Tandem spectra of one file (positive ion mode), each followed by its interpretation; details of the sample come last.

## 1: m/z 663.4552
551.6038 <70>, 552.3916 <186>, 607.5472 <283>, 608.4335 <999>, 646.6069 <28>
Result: Ion formula C42H64O4P+; adduct and structure open. A better scan would help confirm this. It comes off at 27.3 min.

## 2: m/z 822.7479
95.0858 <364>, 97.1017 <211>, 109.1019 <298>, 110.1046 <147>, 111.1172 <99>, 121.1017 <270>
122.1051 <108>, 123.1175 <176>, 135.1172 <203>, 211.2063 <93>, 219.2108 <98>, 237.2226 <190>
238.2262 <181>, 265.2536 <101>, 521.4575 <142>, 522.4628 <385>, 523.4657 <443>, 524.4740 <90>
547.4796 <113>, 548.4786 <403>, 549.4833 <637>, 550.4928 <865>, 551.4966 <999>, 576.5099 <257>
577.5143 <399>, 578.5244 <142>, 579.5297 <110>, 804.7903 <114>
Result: Ion formula C51H98NO6+; adduct and structure open. The selected precursor is its M+2 isotope peak. It comes off at 27.3 min.

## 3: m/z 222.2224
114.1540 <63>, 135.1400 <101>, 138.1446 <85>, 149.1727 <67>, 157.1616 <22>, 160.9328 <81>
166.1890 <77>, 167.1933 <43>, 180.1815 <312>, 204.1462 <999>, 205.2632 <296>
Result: Tentative composition C15H28N+. A better scan would help confirm this. Much of the strong signal is not assigned to this ion. It comes off at 26.9 min.

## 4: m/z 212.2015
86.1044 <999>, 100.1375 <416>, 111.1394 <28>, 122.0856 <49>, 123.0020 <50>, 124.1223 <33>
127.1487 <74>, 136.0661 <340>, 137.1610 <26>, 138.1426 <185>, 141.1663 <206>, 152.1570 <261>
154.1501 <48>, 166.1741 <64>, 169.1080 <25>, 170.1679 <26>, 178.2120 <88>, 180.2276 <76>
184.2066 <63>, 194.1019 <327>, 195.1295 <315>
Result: Tentative composition C13H26NO+. Much of the strong signal is not assigned to this ion. It comes off at 26.9 min.

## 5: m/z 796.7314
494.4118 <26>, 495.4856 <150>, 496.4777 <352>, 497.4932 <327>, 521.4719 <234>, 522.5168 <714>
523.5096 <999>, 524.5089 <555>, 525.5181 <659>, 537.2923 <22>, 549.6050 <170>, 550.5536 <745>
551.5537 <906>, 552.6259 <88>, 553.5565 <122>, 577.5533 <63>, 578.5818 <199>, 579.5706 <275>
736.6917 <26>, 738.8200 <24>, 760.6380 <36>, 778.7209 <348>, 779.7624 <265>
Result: Tentative composition C49H96NO6+. The selected precursor is its M+2 isotope peak. It comes off at 27.3 min.

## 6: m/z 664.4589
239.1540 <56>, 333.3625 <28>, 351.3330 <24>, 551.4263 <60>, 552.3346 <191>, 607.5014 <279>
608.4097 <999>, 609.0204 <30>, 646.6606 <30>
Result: Ranked ion formulas (unconfirmed): C41H62NO6+ (50% of fragment height). It comes off at 26.6 min.

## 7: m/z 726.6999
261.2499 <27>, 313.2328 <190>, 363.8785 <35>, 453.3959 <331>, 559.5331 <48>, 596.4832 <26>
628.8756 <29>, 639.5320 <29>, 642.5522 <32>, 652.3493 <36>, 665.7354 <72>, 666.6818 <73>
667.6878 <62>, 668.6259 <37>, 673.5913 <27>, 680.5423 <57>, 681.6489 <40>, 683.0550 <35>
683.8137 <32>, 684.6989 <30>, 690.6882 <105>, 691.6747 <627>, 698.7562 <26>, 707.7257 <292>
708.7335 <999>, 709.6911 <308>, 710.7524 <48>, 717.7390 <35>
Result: Ion formula C45H92NO5+; adduct and structure open. A better scan would help confirm this. It comes off at 27.2 min.

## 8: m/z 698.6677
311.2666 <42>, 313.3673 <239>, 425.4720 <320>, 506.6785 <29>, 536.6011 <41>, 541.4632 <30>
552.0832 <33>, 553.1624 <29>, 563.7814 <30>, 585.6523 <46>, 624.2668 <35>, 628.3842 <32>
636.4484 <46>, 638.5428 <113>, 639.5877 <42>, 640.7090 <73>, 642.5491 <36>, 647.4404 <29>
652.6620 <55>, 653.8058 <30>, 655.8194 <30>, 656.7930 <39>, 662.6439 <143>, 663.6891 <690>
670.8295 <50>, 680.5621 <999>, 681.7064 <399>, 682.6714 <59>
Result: Tentative composition C43H88NO5+. It comes off at 26.7 min.

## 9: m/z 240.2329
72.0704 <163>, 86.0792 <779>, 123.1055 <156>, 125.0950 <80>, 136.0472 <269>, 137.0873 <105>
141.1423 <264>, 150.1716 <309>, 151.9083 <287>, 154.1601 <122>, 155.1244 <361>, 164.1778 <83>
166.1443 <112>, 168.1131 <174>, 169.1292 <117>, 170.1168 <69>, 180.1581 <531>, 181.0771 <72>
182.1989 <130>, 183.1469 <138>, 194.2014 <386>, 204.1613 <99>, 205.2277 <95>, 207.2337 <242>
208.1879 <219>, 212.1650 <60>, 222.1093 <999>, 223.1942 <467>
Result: Tentative composition C15H30NO+. Much of the strong signal is not assigned to this ion. It comes off at 27.0 min.

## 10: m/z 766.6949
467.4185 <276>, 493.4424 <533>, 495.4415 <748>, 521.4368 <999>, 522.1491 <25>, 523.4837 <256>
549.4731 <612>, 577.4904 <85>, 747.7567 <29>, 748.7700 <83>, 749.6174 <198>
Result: Ion formula C47H92NO6+; adduct and structure open. It comes off at 26.7 min.

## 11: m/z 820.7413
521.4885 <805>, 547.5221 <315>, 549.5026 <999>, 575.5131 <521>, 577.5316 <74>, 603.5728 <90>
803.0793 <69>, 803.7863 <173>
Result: Tentative composition C51H98NO6+. It comes off at 27.2 min.

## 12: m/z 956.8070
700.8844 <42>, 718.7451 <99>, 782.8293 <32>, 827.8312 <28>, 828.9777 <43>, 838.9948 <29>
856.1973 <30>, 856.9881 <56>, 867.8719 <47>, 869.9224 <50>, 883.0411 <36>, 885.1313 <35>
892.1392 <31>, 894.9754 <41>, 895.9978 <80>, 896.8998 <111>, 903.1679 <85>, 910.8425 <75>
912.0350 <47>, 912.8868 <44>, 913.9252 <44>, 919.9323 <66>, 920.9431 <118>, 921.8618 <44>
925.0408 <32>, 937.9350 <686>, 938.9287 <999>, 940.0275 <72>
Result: Tentative composition C63H106NO5+. Another ion of the same compound would help confirm this. Much of the strong signal is not assigned to this ion. It comes off at 27.2 min.

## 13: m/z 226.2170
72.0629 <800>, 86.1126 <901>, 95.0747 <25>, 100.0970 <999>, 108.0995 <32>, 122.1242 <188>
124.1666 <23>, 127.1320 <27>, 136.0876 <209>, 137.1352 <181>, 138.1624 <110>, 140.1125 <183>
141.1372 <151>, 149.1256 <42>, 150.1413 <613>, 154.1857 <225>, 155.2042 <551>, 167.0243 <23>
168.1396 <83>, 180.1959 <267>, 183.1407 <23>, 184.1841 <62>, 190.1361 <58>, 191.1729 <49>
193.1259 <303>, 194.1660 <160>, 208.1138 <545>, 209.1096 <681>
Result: Tentative composition C14H28NO+. Much of the strong signal is not assigned to this ion. It comes off at 27.3 min.

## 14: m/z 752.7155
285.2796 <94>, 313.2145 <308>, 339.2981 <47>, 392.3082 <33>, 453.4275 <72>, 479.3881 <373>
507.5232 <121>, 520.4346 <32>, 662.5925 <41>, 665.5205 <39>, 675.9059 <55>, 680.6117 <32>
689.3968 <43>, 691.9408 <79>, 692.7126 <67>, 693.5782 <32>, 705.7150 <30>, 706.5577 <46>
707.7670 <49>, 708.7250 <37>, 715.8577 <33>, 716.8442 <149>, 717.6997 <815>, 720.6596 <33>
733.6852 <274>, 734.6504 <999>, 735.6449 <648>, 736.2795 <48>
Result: Tentative composition C47H94NO5+. It comes off at 27.1 min.

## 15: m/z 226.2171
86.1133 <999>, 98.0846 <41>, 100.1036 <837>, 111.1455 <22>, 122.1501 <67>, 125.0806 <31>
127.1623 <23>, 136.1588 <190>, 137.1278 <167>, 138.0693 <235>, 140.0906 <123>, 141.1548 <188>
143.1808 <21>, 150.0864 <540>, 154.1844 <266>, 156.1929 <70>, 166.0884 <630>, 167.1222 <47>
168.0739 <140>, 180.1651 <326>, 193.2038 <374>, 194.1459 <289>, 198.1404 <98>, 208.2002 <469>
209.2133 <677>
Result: Tentative composition C14H28NO+. A better scan would help confirm this. Much of the strong signal is not assigned to this ion. It comes off at 26.8 min.

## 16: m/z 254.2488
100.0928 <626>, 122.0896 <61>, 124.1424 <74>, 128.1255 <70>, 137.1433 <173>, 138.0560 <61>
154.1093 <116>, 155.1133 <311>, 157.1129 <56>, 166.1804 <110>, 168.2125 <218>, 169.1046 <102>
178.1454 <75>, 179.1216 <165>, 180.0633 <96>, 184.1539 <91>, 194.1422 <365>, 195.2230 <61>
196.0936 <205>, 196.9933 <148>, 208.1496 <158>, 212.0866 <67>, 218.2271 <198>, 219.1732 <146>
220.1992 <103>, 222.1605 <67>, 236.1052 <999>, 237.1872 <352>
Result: Precursor loses 2 H2O to 218.2271. It comes off at 26.9 min.

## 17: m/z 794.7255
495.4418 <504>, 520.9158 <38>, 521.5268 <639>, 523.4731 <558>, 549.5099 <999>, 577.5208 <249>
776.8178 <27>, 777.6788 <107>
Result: Ion formula C49H96NO6+; adduct and structure open. It comes off at 27.2 min.

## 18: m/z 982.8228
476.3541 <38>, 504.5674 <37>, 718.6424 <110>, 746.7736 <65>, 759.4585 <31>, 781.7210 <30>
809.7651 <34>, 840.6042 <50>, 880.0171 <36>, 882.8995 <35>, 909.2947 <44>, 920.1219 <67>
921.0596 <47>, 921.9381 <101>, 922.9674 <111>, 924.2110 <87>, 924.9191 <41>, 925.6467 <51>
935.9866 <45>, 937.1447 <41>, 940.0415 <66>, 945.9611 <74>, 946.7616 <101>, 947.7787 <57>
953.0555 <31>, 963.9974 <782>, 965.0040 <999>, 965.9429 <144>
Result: Tentative composition C58H113NO8P+. Another ion of the same compound would help confirm this. It comes off at 27.3 min.

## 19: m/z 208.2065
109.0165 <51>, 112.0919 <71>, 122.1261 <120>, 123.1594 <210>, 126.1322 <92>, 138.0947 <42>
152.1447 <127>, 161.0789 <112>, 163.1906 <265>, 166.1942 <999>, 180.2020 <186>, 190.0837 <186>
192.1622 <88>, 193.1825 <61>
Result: Tentative composition C14H26N+. A better scan would help confirm this. Much of the strong signal is not assigned to this ion. It comes off at 27.1 min.

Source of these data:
Species: Homo sapiens
Instrument: LTQ Orbitrap Velos
Time: 24 h
Strain: HEK293T-ACE2
Material: cells
Treatment: mock infection
Data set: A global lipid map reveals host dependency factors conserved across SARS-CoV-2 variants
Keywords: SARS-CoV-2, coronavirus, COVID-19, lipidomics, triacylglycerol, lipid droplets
